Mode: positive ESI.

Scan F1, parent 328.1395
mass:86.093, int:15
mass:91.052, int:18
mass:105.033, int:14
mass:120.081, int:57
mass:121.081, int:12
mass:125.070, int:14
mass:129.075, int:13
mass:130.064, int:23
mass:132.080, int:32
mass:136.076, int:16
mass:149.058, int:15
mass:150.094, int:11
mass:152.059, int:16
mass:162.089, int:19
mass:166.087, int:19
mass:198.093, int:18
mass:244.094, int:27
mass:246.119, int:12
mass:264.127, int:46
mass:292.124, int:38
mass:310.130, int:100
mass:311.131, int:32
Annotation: Ion C15H22NO7+, likely [M+H]+ of C15H21NO7; structure open. Eluted at 2.4 min.

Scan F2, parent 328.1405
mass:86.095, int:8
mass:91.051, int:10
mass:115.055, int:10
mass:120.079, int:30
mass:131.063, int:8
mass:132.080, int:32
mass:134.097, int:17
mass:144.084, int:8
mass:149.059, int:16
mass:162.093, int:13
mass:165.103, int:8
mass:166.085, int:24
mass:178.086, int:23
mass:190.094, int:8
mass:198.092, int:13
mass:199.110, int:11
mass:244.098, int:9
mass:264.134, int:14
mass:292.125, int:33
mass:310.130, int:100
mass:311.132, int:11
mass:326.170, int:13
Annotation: Composition C15H22NO7+; not identified further. This scan alone may not settle the call. Eluted at 2.4 min.

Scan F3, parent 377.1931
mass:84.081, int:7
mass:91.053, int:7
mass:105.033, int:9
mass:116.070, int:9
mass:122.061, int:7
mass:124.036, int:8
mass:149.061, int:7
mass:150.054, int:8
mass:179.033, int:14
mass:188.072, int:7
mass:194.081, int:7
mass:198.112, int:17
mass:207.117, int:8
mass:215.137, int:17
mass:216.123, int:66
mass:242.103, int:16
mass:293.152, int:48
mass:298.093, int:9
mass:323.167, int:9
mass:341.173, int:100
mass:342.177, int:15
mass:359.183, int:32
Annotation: Best ion formula, uncertain: C16H29N2O8+. This scan alone may not settle the call. Eluted at 2.4 min.

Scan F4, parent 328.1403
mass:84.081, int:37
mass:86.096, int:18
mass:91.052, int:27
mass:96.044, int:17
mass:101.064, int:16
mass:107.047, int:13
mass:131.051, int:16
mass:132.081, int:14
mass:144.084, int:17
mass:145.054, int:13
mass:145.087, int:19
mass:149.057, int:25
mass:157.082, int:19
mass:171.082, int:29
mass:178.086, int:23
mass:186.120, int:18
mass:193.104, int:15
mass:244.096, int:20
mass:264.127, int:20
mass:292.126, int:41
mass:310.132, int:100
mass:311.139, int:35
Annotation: Composition C15H22NO7+; not identified further. This scan alone may not settle the call. Eluted at 2.5 min.

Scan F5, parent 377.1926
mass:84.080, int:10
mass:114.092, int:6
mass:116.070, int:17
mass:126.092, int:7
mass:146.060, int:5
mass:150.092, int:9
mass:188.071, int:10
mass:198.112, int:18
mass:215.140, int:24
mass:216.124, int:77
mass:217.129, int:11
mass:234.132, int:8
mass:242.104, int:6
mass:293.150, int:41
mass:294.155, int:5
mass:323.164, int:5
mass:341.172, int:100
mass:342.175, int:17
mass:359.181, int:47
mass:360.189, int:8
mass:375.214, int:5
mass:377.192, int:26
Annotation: Ion C16H29N2O8+, likely [M+H]+ of C16H28N2O8; structure open. Class: Carboxylic acids and derivatives. Confidence 0.96. Eluted at 2.5 min.
Chance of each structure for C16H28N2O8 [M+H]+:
  CC(C)C(NCC(=O)C(O)C(O)C(O)CO)C(=O)N1CCCC1C(=O)O (in silico): 0.14
  none of these: 0.86
Assigned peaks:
  84.080: C5H10N+
  114.092: C6H12NO+
  116.070: C5H10NO2+
  126.092: C7H12NO+
  146.060: C9H8NO+
  150.092: C9H12NO+
  188.071: C11H10NO2+
  198.112: C10H16NO3+
  216.124: C10H18NO4+
  293.150: C15H21N2O4+ (CH8O4 lost)
  359.181: C16H27N2O7+ (H2O lost)
  377.192: C16H29N2O8+ (precursor)

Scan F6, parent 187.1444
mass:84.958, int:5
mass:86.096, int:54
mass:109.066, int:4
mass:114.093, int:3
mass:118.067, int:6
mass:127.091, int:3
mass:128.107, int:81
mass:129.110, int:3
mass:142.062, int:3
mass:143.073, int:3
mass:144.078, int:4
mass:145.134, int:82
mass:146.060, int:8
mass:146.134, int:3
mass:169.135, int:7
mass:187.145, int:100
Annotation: Ion C9H19N2O2+, likely [M+H]+ of C9H18N2O2; structure open. Class: Carboxylic acids and derivatives. This scan alone may not settle the call. Confidence 0.77. Eluted at 2.5 min.
Chance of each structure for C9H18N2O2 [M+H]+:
  N-(5-acetamidopentyl)acetamide, CC(=O)NCCCCCNC(C)=O: 0.15
  none of these: 0.85
Assigned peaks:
  86.096: C5H12N+
  109.066: C7H9O+ (C2H10N2O lost)
  128.107: C7H14NO+ (C2H5NO lost)
  145.134: C7H17N2O+ (C2H2O lost)
  187.145: C9H19N2O2+ (precursor)

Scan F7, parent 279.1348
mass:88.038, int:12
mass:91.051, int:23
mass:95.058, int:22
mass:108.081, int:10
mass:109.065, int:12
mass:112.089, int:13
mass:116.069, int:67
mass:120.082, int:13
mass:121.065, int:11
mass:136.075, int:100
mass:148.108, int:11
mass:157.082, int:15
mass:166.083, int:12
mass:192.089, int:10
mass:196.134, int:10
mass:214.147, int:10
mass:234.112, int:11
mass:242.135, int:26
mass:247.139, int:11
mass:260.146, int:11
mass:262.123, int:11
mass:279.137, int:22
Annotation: [M+H]+ of C14H18N2O4; a weak lead is tyrosyl-proline, NC(Cc1ccc(O)cc1)C(=O)N1CCCC1C(=O)O or something close to it. Eluted at 2.5 min.

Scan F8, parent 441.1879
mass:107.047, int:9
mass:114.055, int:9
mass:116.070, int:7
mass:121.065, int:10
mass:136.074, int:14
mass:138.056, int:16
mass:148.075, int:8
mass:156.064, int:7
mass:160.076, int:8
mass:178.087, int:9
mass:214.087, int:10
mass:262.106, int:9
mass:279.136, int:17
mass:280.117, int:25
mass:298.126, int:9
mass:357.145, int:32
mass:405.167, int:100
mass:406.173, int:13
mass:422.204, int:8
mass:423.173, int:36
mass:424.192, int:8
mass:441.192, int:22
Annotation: Best ion formula, uncertain: C20H29N2O9+. Confidence 0.71. Eluted at 2.5 min.
Assigned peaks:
  114.055: C5H8NO2+
  121.065: C8H9O+
  148.075: C9H10NO+
  160.076: C10H10NO+
  178.087: C10H12NO2+
  214.087: C13H12NO2+
  280.117: C14H18NO5+
  357.145: C19H21N2O5+ (CH8O4 lost)
  405.167: C20H25N2O7+ (2 H2O lost)

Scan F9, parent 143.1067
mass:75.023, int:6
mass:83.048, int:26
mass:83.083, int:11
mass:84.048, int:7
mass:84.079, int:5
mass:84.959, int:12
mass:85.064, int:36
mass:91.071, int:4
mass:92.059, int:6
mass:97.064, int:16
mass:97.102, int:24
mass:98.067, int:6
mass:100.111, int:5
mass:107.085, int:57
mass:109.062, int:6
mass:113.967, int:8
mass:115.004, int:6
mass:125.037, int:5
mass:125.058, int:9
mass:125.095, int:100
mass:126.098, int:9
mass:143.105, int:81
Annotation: Composition C8H15O2+; not identified further. This scan alone may not settle the call. Confidence 0.98. Eluted at 2.6 min.
Assigned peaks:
  85.064: C5H9O+ (C3H6O lost)
  97.064: C6H9O+ (C2H6O lost)
  97.102: C7H13+ (CH2O2 lost)
  107.085: C8H11+ (2 H2O lost)
  125.095: C8H13O+ (H2O lost)
  143.105: C8H15O2+ (precursor)

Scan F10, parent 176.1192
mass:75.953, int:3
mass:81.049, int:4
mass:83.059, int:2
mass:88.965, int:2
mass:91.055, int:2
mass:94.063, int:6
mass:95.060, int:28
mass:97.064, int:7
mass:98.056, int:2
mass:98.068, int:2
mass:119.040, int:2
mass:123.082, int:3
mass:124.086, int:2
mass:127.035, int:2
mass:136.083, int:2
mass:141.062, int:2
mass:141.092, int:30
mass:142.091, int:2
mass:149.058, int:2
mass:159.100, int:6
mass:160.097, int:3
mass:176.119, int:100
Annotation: Composition C10H14N3+; not identified further. This scan alone may not settle the call. Eluted at 2.6 min.

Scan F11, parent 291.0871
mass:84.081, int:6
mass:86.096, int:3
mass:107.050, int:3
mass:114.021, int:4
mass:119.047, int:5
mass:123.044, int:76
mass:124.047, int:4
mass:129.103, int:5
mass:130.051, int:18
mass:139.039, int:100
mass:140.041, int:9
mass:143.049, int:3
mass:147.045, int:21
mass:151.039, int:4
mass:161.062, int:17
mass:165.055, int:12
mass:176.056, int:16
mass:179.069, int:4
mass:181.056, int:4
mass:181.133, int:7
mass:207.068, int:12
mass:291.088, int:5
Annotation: Tentatively epicatechin, Oc1cc(O)c2c(c1)OC(c1ccc(O)c(O)c1)C(O)C2 (C15H14O6, [M+H]+). This scan alone may not settle the call. Confidence 0.53. Eluted at 2.7 min.
Chance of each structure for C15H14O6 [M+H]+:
  epicatechin, Oc1cc(O)c2c(c1)OC(c1ccc(O)c(O)c1)C(O)C2: 0.53
  none of these: 0.47
Assigned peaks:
  123.044: C7H7O2+
  139.039: C7H7O3+
  165.055: C9H9O3+
  291.088: C15H15O6+ (precursor)

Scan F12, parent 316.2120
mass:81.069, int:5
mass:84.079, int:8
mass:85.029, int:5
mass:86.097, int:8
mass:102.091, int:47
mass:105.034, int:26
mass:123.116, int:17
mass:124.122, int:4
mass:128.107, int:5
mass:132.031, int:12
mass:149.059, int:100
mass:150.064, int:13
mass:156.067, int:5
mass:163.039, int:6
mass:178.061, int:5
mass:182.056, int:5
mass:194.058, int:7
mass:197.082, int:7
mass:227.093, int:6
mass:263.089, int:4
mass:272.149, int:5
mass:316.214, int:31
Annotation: Composition C16H30NO5+; not identified further. This scan alone may not settle the call. Confidence 0.92. Eluted at 2.7 min.
Assigned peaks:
  81.069: C6H9+
  85.029: C4H5O2+
  86.097: C5H12N+
  102.091: C5H12NO+
  105.034: C7H5O+
  123.116: C9H15+
  128.107: C7H14NO+
  149.059: C9H9O2+
  163.039: C9H7O3+
  272.149: C13H22NO5+ (C3H8 lost)
  316.214: C16H30NO5+ (precursor)

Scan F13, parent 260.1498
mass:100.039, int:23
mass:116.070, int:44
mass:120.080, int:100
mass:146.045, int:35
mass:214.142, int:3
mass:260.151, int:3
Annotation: Ion C12H22NO5+, likely [M+H]+ of C12H21NO5; structure open. Class: Carboxylic acids and derivatives. Confidence 0.88. Eluted at 2.7 min.
Assigned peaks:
  100.039: C4H6NO2+
  116.070: C5H10NO2+
  120.080: C8H10N+
  146.045: C5H8NO4+
  260.151: C12H22NO5+ (precursor)

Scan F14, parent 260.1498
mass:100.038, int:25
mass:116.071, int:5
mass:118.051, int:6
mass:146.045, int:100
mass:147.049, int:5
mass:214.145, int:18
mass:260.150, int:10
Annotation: Ion C12H22NO5+, likely [M+H]+ of C12H21NO5; structure open. Class: Carboxylic acids and derivatives. This scan alone may not settle the call. Confidence 0.83. Eluted at 2.7 min.
Assigned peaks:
  100.038: C4H6NO2+
  116.071: C5H10NO2+
  146.045: C5H8NO4+
  260.150: C12H22NO5+ (precursor)

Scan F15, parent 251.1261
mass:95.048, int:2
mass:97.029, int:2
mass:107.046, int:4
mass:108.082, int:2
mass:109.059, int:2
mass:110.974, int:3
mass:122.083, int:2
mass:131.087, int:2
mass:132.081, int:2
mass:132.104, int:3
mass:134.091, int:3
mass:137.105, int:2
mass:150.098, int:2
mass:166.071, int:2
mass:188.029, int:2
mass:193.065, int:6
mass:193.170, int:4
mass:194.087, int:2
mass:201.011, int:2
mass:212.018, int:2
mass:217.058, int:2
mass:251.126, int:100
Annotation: Best ion formula, uncertain: C12H20NaO4+. Another ion of the same compound would help confirm this. Eluted at 2.7 min.

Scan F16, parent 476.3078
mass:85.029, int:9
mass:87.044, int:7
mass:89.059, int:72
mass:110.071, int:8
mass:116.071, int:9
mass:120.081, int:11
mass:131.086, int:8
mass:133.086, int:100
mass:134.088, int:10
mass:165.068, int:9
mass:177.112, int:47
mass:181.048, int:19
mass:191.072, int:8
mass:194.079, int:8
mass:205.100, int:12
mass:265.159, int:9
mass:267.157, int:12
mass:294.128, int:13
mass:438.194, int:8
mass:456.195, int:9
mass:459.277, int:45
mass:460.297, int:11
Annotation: [M+NH4]+ of C20H42O11, probably decaethylene glycol, OCCOCCOCCOCCOCCOCCOCCOCCOCCOCCO. Class: Organooxygen compounds. Confidence 0.83. Eluted at 2.8 min.
Chance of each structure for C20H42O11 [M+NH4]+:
  decaethylene glycol, OCCOCCOCCOCCOCCOCCOCCOCCOCCOCCO: 0.83
  none of these: 0.17
Assigned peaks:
  85.029: C4H5O2+
  87.044: C4H7O2+
  89.059: C4H9O2+ (piece *CCOCCO)
  131.086: C10H11+
  133.086: C6H13O3+ (piece *CCOCCOCCO)
  177.112: C8H17O4+ (piece *CCOCCOCCOCCO)

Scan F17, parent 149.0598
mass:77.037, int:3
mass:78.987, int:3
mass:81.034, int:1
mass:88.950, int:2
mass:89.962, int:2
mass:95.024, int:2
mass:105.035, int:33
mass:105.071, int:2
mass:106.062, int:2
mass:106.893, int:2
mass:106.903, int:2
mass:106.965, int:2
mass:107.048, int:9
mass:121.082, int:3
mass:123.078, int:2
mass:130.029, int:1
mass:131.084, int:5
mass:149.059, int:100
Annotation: Ion C9H9O2+, likely [M+H]+ of C9H8O2; structure open. Eluted at 2.8 min.

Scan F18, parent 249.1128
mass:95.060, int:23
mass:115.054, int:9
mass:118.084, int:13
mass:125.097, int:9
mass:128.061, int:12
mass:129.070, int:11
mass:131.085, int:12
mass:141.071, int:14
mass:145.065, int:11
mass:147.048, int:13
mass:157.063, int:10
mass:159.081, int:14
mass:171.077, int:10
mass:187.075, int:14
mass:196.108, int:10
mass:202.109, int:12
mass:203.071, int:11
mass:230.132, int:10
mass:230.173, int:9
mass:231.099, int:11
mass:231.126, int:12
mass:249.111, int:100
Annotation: Best ion formula, uncertain: C14H17O4+. Eluted at 2.8 min.

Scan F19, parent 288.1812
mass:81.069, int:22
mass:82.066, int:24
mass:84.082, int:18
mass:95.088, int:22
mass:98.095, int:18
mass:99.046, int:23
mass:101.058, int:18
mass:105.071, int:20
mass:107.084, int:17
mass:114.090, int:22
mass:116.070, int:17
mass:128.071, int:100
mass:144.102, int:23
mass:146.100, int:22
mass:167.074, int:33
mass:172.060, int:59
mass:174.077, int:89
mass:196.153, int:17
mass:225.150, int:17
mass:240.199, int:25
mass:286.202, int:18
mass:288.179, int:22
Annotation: Ion C14H26NO5+, likely [M+H]+ of C14H25NO5; structure open. Eluted at 2.8 min.

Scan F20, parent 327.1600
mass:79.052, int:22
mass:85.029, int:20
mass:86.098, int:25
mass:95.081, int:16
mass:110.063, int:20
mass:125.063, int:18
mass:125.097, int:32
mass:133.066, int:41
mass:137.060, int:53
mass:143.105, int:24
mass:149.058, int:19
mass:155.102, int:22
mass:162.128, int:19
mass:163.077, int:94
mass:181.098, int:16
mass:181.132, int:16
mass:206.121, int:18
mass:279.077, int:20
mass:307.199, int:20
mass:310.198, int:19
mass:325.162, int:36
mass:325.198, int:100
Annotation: Small ions: 162.128 C11H16N+, 137.060 C8H9O2+. Eluted at 2.9 min.

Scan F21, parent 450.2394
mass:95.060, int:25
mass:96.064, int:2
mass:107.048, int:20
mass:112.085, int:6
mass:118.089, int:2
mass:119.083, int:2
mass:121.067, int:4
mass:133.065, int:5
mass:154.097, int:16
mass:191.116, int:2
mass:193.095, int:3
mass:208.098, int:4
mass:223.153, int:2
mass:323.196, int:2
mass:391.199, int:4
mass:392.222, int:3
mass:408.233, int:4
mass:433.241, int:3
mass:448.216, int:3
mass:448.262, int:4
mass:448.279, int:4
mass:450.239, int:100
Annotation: Best ion formula, uncertain: C26H32N3O4+. Confidence 0.59. Eluted at 2.9 min.
Assigned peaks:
  95.060: C5H7N2+
  107.048: C7H7O+
  133.065: C9H9O+
  154.097: C7H12N3O+
  323.196: C17H27N2O4+
  392.222: C25H30NO3+ (CH2N2O lost)
  450.239: C26H32N3O4+ (precursor)

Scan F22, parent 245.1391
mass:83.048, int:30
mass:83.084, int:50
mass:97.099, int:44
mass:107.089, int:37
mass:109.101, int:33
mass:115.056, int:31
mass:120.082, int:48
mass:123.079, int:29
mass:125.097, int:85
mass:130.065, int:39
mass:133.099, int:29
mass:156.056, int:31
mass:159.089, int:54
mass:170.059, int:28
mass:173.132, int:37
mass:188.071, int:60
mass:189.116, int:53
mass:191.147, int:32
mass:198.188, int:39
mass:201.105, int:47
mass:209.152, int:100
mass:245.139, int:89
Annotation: Small ions: 173.132 C13H17+, 130.065 C9H8N+, 109.101 C8H13+. Often a marker: 130.065 (indole methylene); isomers are possible. Eluted at 2.9 min.

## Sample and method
Organism or sample type: Homo sapiens
Acquired on: maXis
Run details: extract: 90% EtOH; clinical group: vaginal birth; treatment: antibiotic use within <1 month; material: stool
Data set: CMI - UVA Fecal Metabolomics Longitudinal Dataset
Tags: CMI, GNPS, Fecal, Metabolomics
